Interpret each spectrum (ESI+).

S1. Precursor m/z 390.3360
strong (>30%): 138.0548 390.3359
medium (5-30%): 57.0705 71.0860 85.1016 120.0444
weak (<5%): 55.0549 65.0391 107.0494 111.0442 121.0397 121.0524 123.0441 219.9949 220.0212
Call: Ion C25H44NO2+, likely [M+H]+ of C25H43NO2; structure open. Confidence 0.90. RT 375 s.
Peaks:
57.0705 C4H9+
71.0860 C5H11+
85.1016 C6H13+
107.0494 C7H7O+
120.0444 C7H6NO+
138.0548 C7H8NO2+
390.3359 precursor

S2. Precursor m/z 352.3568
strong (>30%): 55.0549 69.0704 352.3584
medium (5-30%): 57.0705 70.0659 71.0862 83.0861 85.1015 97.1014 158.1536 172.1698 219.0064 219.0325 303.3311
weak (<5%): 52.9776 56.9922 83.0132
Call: Ion C23H46NO+, likely [M+H]+ of C23H45NO; structure open. Confidence 0.73. RT 375 s.
Peaks:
55.0549 C4H7+
57.0705 C4H9+
69.0704 C5H9+
70.0659 C4H8N+
71.0862 C5H11+
83.0861 C6H11+
85.1015 C6H13+
97.1014 C7H13+
158.1536 C9H20NO+
172.1698 C10H22NO+
352.3584 precursor

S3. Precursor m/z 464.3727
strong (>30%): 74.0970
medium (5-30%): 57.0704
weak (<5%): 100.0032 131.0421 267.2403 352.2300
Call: Tentative composition C28H50NO4+. Confidence 0.86. RT 380 s.
Peaks:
57.0704 C4H9+
74.0970 C4H12N+
100.0032 C3H2NO3+

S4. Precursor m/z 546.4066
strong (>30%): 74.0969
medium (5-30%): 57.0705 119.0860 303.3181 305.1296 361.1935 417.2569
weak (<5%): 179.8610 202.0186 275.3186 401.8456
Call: Small ions: 119.0860 C9H11+, 74.0969 C4H12N+. Tentative formulas, best first: C33H57NO3P+ (64% of fragment height). RT 381 s.

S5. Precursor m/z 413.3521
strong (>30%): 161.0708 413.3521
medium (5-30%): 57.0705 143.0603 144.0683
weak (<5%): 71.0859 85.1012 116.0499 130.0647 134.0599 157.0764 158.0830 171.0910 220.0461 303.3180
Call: Tentative formulas, best first: C27H45N2O+ (68% of fragment height). If right, neutral C27H44N2O, [M+H]+. Under C27H45N2O+: main product ions: 171.0910 C11H11N2+, 161.0708 C9H9N2O+, 157.0764 C10H9N2+, 143.0603 C9H7N2+, 134.0599 C8H8NO+, 130.0647 C9H8N+, 116.0499 C8H6N+, 85.1012 C6H13+, 71.0859 C5H11+, 57.0705 C4H9+. RT 383 s.

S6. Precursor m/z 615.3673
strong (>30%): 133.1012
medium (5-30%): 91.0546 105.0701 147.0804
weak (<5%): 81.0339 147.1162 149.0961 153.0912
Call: Tentative formulas, best first: C39H51O6+ (96% of fragment height). If right, neutral C39H50O6, [M+H]+. Under C39H51O6+: main product ions: 147.0804 C10H11O+, 133.1012 C10H13+, 105.0701 C8H9+, 91.0546 C7H7+. RT 384 s.

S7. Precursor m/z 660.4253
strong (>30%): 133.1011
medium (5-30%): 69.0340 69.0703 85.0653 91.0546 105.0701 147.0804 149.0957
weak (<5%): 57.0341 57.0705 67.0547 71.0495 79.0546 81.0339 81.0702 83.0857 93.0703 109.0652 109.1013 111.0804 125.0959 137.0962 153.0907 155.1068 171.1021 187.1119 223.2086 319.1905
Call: Tentative formulas, best first: C41H58NO6+ (93% of fragment height). Under C41H58NO6+: fragments: 149.0957 C10H13O+, 147.0804 C10H11O+, 133.1011 C10H13+, 105.0701 C8H9+, 91.0546 C7H7+, 85.0653 C5H9O+, 69.0703 C5H9+, 69.0340 C4H5O+, 57.0705 C4H9+. RT 385 s.

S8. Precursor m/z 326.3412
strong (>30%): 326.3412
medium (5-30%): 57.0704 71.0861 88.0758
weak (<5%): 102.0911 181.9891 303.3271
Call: [M+H]+ of C21H43NO; probably 4-heptadecylmorpholine, CCCCCCCCCCCCCCCCCN1CCOCC1 or a near isomer. Confidence 0.70. RT 390 s.
Peaks:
57.0704 C4H9+
71.0861 C5H11+
88.0758 C4H10NO+
102.0911 C5H12NO+
326.3412 precursor
Candidates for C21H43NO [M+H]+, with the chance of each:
4-heptadecylmorpholine, CCCCCCCCCCCCCCCCCN1CCOCC1 (0.70)
not listed (0.30)

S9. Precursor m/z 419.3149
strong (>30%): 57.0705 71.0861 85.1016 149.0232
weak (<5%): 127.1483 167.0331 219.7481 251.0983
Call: Ion C26H43O4+, likely [M+H]+ of C26H42O4; structure open. Confidence 0.99. RT 392 s.
Peaks:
57.0705 C4H9+
71.0861 C5H11+
85.1016 C6H13+
149.0232 C8H5O3+
Candidates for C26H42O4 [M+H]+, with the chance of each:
Diisononyl phthalate, CC(C)CCCCCCOC(=O)c1ccccc1C(=O)OCCCCCCC(C)C (0.30)
Bis(3,5,5-trimethylhexyl) phthalate, CC(CCOC(=O)c1ccccc1C(=O)OCCC(C)CC(C)(C)C)CC(C)(C)C (0.05)
bis(2,4-dimethylheptyl) benzene-1,2-dicarboxylate, CCCC(C)CC(C)COC(=O)c1ccccc1C(=O)OCC(C)CC(C)CCC (0.03)
not listed (0.62)

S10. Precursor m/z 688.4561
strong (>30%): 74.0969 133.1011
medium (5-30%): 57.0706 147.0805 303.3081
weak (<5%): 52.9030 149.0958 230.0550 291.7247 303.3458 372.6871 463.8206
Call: Small ions: 133.1011 C10H13+, 74.0969 C4H12N+. Tentative formulas, best first: C43H62NO6+ (55% of fragment height); C35H66N3O8S+ (55% of fragment height). RT 393 s.

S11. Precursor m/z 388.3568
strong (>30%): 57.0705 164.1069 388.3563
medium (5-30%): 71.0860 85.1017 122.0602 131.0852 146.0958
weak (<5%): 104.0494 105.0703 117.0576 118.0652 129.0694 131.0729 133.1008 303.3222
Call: Ion C26H46NO+, likely [M+H]+ of C26H45NO; structure open. Confidence 0.73. RT 395 s.
Peaks:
57.0705 C4H9+
71.0860 C5H11+
85.1017 C6H13+
104.0494 C7H6N+
118.0652 C8H8N+
122.0602 C7H8NO+
129.0694 C10H9+
131.0852 C10H11+
146.0958 C10H12N+
164.1069 C10H14NO+
388.3563 precursor

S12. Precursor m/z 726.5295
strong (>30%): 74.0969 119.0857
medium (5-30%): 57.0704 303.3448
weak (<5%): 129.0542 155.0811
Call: Tentative formulas, best first: C44H72NO7+ (66% of fragment height). If right, neutral C44H71NO7, [M+H]+. Under C44H72NO7+: assigned ions: 119.0857 C9H11+, 74.0969 C4H12N+, 57.0704 C4H9+. RT 397 s.

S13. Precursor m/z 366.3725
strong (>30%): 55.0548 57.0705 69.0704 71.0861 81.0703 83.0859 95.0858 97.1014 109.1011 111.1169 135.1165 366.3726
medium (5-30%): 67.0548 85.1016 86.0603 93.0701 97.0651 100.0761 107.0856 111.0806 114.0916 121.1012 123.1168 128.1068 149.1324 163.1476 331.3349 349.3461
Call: Ion C24H48NO+, likely [M+H]+ of C24H47NO; structure open. Confidence 0.95. RT 399 s.
Peaks:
55.0548 C4H7+
57.0705 C4H9+
67.0548 C5H7+
69.0704 C5H9+
71.0861 C5H11+
81.0703 C6H9+
83.0859 C6H11+
85.1016 C6H13+
86.0603 C4H8NO+
93.0701 C7H9+
95.0858 C7H11+
97.0651 C6H9O+
97.1014 C7H13+
100.0761 C5H10NO+
107.0856 C8H11+
109.1011 C8H13+
111.0806 C7H11O+
111.1169 C8H15+
114.0916 C6H12NO+
121.1012 C9H13+
123.1168 C9H15+
128.1068 C7H14NO+
135.1165 C10H15+
149.1324 C11H17+
163.1476 C12H19+
349.3461 C24H45O+ (NH3 lost)
366.3726 precursor

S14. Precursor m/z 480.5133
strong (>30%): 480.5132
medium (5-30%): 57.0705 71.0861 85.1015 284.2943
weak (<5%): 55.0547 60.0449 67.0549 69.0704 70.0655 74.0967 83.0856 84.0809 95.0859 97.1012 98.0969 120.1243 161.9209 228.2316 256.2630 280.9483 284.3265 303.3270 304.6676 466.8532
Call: Ion C32H66NO+, likely [M+H]+ of C32H65NO; structure open. Confidence 0.85. RT 404 s.
Peaks:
55.0547 C4H7+
57.0705 C4H9+
60.0449 C2H6NO+
67.0549 C5H7+
69.0704 C5H9+
70.0655 C4H8N+
71.0861 C5H11+
74.0967 C4H12N+
83.0856 C6H11+
84.0809 C5H10N+
85.1015 C6H13+
95.0859 C7H11+
97.1012 C7H13+
228.2316 C14H30NO+
256.2630 C16H34NO+
284.2943 C18H38NO+
480.5132 precursor

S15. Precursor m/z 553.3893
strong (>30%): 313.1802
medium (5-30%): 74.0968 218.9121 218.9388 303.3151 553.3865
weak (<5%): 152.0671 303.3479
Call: [M+Na]+ of C30H58O5S; probably CCCCCCCCCCCCOC(=O)CCSCCC(=O)OCCCCCCC(O)CCCCC or a near isomer. Another ion of the same compound would help confirm this. Confidence 0.81. RT 406 s.
Peaks:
313.1802 C15H30NaO3S+
553.3865 precursor

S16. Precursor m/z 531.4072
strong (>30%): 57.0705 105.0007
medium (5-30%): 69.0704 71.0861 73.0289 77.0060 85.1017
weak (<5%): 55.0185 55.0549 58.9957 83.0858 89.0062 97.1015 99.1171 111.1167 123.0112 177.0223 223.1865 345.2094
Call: [M+H]+ of C30H58O5S; probably CCCCCCCCCCCCOC(=O)CCSCCC(=O)OCCCCCCC(O)CCCCC or a near isomer. Likely class: Carboxylic acids and derivatives. Confidence 0.87. RT 407 s.
Peaks:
55.0185 C3H3O+
57.0705 C4H9+
69.0704 C5H9+
71.0861 C5H11+
73.0289 C3H5O2+
77.0060 C2H5OS+
85.1017 C6H13+
97.1015 C7H13+
105.0007 C3H5O2S+
123.0112 C3H7O3S+
Candidates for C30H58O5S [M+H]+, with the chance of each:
Didodecyl 3,3'-sulphinylbispropionate, CCCCCCCCCCCCOC(=O)CC[S+]([O-])CCC(=O)OCCCCCCCCCCCC (0.30)
CCCCCCCCCCCCOC(=O)CCSCCC(=O)OCCCCCCC(O)CCCCC (0.05)
CCCCCCCCCCCCOC(=O)CCSCC(O)C(=O)OCCCCCCCCCCCC (0.04)
CC(C)CCCCCCCCCOC(=O)CC[S+]([O-])CCC(=O)OCCCCCCCCCC(C)C (in silico) (0.03)
CCCCCCCCCCCCOC(=O)CCSCCC(=O)OCCCCCCCCCCCCO (in silico) (0.03)
not listed (0.55)

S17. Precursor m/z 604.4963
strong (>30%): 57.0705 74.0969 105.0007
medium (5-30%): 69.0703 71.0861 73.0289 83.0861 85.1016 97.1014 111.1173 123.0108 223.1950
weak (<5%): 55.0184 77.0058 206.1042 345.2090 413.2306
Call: Tentative composition C34H70NO5S+. Confidence 0.64. RT 407 s.
Peaks:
55.0184 C3H3O+
57.0705 C4H9+
69.0703 C5H9+
71.0861 C5H11+
73.0289 C3H5O2+
83.0861 C6H11+
85.1016 C6H13+
97.1014 C7H13+
105.0007 C3H5O2S+
111.1173 C8H15+
123.0108 C3H7O3S+

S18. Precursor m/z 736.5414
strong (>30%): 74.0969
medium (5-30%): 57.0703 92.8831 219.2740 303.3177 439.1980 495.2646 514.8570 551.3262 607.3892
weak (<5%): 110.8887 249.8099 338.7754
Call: Small ions: 74.0969 C4H12N+, 57.0703 C4H9+. Tentative formulas, best first: C39H80NO7P2+ (65% of fragment height). RT 409 s.

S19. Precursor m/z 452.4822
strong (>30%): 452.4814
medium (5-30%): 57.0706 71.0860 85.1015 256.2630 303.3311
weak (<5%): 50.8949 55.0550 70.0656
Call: Ion C30H62NO+, likely [M+H]+ of C30H61NO; structure open. Confidence 0.89. RT 411 s.
Peaks:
55.0550 C4H7+
57.0706 C4H9+
70.0656 C4H8N+
71.0860 C5H11+
85.1015 C6H13+
256.2630 C16H34NO+
452.4814 precursor
Candidates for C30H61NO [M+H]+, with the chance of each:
N,N-di(tetradecyl)acetamide, CCCCCCCCCCCCCCN(CCCCCCCCCCCCCC)C(C)=O (0.07)
N-pentadecyl-N-tetradecylformamide, CCCCCCCCCCCCCCCN(C=O)CCCCCCCCCCCCCC (0.04)
N-tetradecylhexadecanamide, CCCCCCCCCCCCCCCC(=O)NCCCCCCCCCCCCCC (0.04)
not listed (0.85)

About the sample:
Organism: Pseudomonas donghuensis
MS platform: Q Exactive HF
This injection: strain: SVBP6
Data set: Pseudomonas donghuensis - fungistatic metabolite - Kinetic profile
Tags: Natural compounds, rhizobacteria, Membrane protein
